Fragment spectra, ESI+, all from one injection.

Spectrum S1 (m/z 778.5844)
146.957:7 167.048:6 168.056:9 181.063:8 184.052:132[C12H8O2+•] 185.055:10 203.167:9 217.141:8 261.246:9 267.198:7 279.252:8 281.044:7 299.052:12 313.263:9 337.167:27 338.175:10[C21H24NO3+] 348.278:8 353.297:15 355.060:9 356.179:7 365.185:8 383.360:8 385.268:7 419.221:7 599.526:6[C36H71O6+] 607.419:7[C33H60NaO8+] 609.430:7 610.449:8 613.463:7[C33H66NaO8+] 639.532:91 640.534:39 734.520:7[C40H73NNaO9+] 775.547:40 776.534:21 776.641:18 778.583:999[C43H81NNaO9+ precursor]
Annotation: Ion formula probably C43H81NNaO9+. Another ion of the same compound would help confirm this. RT 9.9 min.

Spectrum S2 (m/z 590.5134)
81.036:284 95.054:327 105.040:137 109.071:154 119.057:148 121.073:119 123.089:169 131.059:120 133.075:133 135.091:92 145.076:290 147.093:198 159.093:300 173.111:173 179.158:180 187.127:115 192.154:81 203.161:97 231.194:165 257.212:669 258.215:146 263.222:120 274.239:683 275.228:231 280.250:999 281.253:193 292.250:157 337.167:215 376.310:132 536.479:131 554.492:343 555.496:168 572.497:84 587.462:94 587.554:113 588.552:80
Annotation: Mass differences fit 2 H2O to 554.492. Fragments with one fitting formula: 135.091 C8H11N2+. Formula: undetermined. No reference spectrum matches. RT 10.0 min.

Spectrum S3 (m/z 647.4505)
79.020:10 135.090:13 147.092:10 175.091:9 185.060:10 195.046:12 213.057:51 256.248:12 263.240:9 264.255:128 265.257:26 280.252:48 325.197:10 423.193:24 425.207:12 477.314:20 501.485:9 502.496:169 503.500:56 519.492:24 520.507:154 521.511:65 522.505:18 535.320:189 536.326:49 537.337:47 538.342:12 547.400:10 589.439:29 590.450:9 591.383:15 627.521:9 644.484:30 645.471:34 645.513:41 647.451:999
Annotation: Ion formula probably C36H64NaO8+. A better scan would help confirm this. RT 10.0 min.

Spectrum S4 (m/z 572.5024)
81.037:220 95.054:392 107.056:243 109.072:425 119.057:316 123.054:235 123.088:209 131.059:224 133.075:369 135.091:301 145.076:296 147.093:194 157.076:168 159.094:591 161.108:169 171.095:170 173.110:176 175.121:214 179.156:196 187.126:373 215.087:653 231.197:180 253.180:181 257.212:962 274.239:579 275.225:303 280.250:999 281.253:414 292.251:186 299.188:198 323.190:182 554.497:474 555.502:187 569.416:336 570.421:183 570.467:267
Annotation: Fragments with one fitting formula: 161.108 C10H13N2+. Formula: undetermined. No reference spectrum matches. RT 10.1 min.

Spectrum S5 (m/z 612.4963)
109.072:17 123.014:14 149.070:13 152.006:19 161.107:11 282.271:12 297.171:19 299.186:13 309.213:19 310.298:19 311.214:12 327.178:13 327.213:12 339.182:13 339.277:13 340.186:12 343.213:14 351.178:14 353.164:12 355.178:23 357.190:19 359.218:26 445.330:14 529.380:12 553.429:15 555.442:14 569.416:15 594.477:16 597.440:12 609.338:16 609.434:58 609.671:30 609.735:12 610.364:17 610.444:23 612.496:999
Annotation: Fragments with one fitting formula: 161.107 C10H13N2+. Formula: undetermined. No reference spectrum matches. RT 10.1 min.

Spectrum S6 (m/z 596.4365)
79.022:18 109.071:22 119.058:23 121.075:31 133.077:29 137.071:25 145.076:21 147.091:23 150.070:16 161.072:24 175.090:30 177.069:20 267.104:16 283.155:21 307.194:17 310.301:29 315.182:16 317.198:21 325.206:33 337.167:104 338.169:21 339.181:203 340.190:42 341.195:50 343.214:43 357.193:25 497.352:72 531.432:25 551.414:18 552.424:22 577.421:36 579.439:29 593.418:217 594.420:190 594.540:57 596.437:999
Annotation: Fragments with one fitting formula: 137.071 C7H9N2O+, 133.077 C8H9N2+. Formula: undetermined. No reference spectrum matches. RT 10.1 min.

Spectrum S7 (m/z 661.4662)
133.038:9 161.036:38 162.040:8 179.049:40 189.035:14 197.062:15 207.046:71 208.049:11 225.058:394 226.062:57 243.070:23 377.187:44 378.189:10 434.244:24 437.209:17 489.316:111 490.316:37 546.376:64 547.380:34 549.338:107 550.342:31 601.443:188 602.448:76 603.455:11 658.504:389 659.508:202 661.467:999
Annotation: Ion formula probably C37H66NaO8+. RT 10.2 min.

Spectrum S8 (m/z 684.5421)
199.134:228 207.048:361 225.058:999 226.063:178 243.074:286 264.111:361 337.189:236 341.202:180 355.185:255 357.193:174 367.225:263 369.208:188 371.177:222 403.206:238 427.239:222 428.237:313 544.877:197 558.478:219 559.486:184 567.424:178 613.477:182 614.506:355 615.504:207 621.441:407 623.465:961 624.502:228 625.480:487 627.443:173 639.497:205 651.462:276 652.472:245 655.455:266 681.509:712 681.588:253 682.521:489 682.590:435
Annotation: Formula: undetermined. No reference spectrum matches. RT 10.3 min.

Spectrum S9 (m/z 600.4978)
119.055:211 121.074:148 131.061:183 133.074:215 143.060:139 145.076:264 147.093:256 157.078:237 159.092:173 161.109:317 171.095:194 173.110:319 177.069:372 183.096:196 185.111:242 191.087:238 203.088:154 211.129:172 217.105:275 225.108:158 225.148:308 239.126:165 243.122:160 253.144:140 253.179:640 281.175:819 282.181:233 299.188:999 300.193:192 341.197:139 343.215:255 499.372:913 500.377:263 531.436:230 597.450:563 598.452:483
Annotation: Fragments with one fitting formula: 143.060 C9H7N2+. Formula: undetermined. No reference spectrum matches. RT 10.3 min.

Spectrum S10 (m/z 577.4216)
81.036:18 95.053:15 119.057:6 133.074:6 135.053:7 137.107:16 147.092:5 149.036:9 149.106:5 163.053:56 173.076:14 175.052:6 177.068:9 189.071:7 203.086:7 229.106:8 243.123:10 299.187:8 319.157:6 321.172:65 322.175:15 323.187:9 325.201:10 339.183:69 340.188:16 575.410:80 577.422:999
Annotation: Fragments with one fitting formula: 137.107 C8H13N2+. Formula: undetermined. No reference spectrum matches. RT 10.5 min.

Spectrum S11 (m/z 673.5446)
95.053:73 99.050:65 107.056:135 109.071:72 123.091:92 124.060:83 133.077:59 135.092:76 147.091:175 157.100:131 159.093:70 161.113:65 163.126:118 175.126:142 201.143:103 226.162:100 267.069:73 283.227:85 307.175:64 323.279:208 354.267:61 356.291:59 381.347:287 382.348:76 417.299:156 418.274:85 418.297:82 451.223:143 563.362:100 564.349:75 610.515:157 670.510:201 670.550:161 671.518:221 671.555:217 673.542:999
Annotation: Ion formula probably C42H73O6+. A better scan would help confirm this. RT 10.5 min.

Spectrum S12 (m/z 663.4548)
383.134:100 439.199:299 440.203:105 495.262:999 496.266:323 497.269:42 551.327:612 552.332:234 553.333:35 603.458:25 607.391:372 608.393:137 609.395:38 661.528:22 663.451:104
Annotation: Ion formula C42H64O4P+; adduct and structure open. A better scan would help confirm this. RT 11.0 min.

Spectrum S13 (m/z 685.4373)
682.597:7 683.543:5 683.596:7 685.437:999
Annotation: Ion formula C42H63NaO4P+; adduct and structure open. Another ion of the same compound would help confirm this. RT 11.1 min.

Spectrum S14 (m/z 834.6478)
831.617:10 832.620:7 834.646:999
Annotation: Ion formula probably C47H89NNaO9+. Another ion of the same compound would help confirm this. RT 11.2 min.

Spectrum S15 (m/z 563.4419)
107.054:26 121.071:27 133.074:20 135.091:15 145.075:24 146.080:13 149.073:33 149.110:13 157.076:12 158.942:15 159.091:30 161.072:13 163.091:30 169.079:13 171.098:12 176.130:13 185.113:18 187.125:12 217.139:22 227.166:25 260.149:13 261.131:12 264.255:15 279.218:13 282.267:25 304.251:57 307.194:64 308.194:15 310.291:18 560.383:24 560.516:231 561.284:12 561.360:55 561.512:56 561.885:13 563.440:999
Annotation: Fragments with one fitting formula: 135.091 C8H11N2+. Formula: undetermined. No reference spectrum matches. RT 11.6 min.

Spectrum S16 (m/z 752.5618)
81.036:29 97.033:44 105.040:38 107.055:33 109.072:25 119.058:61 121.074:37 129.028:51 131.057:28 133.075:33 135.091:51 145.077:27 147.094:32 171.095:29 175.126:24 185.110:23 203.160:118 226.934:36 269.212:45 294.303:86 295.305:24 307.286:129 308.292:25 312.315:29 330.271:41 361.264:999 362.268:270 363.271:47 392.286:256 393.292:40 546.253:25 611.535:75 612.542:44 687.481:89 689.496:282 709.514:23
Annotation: Ion formula probably C43H79NO7P+. Likely class: Glycerophospholipids. A better scan would help confirm this. RT 12.2 min.

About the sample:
Organism: Sarcophyton glaucum
Acquired on: maXis
Genotype: clade D
Extract: dichloromethane-methanol (1:1)
Method: C18 reverse phase, ESI positive, maXis
Latitude and longitude as deposited: 7.54 N, 134.47 E
Material: soft coral tissue, dried
Dataset: Sarcophyton coral samples from Palau
Tags: coral
